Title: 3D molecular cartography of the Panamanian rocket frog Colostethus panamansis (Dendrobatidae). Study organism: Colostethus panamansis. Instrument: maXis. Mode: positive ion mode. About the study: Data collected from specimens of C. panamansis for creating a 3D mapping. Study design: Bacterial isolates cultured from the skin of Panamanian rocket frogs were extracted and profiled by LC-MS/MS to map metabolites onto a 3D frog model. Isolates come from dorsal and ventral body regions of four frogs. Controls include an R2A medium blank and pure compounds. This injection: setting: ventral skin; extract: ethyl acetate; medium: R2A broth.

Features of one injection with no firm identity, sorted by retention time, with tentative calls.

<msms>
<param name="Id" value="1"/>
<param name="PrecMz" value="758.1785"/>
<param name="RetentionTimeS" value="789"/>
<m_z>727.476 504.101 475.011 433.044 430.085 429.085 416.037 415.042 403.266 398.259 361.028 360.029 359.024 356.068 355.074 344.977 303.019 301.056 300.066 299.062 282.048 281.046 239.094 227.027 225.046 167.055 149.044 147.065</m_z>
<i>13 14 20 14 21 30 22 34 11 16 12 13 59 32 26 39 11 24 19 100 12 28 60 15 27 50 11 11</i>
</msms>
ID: Reads as siloxane background ion. This scan alone may not settle the call. (p = 0.58)

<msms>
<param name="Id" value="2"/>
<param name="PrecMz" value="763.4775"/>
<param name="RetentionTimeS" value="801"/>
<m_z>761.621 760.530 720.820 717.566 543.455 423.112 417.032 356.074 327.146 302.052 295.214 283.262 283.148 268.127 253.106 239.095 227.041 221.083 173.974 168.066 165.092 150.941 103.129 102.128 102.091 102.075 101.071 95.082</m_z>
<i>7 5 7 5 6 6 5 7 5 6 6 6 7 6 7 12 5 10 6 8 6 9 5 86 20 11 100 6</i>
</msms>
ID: Fragments with one fitting formula: 102.128 C6H16N+, 101.071 C4H9N2O+. No confident formula. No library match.

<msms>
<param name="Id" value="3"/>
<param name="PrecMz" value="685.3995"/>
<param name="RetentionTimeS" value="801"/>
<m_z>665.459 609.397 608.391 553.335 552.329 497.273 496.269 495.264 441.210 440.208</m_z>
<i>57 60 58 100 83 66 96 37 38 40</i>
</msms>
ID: Reads as siloxane background ion. This scan alone may not settle the call. (p = 0.83)

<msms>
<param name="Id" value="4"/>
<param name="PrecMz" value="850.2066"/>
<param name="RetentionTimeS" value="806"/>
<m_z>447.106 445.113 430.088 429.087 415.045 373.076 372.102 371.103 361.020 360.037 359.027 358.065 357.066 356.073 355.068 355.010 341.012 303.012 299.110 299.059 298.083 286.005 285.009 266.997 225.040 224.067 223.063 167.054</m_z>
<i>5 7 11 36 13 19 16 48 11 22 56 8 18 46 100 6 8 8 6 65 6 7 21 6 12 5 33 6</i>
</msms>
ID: Reads as siloxane background ion. (p = 0.95)

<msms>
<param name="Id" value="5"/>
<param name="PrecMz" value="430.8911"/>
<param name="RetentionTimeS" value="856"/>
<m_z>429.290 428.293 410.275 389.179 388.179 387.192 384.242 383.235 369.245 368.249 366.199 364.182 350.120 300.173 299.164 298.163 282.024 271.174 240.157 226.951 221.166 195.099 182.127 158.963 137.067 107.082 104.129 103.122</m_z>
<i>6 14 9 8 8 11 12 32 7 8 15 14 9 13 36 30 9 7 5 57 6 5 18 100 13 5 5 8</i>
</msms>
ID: Reads as inorganic or metal-containing ion. This scan alone may not settle the call. (p = 0.78)

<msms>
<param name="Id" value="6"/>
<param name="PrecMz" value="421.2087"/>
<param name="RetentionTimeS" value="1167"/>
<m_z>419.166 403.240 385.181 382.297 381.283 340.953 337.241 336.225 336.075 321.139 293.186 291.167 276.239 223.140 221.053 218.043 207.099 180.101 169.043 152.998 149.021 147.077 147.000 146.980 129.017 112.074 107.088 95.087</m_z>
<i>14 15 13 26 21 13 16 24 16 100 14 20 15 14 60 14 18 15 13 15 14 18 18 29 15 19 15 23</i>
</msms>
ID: Fragments with one fitting formula: 95.087 C7H11+. No confident formula. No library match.

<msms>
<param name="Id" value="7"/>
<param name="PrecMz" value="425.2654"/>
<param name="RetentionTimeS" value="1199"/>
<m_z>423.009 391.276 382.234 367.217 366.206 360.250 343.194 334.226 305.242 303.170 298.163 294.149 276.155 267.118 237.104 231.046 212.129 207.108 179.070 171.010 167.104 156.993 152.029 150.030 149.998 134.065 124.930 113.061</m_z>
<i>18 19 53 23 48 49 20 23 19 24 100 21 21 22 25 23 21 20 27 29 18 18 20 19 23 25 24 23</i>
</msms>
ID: Precursor loses H2S to 391.276. No confident formula. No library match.

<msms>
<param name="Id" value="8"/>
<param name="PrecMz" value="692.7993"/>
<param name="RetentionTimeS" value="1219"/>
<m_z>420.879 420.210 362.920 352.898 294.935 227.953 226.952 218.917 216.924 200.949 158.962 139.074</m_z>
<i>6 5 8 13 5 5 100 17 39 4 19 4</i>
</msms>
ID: Reads as inorganic or metal-containing ion. This scan alone may not settle the call. (p = 0.66)

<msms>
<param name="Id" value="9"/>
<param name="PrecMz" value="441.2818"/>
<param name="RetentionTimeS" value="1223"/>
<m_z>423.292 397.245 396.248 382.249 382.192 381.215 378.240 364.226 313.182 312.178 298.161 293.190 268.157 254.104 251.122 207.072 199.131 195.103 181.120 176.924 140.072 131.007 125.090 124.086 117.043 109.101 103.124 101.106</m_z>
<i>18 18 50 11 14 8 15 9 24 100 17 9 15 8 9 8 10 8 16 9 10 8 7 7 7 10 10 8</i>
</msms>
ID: Fragments with one fitting formula: 103.124 C5H15N2+, 101.106 C5H13N2+. No confident formula. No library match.

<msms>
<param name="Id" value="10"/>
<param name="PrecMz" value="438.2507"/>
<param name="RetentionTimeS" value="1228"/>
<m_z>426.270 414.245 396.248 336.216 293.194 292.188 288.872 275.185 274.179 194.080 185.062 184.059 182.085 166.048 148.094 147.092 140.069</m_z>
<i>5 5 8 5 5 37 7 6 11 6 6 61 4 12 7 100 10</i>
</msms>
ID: No confident formula. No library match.
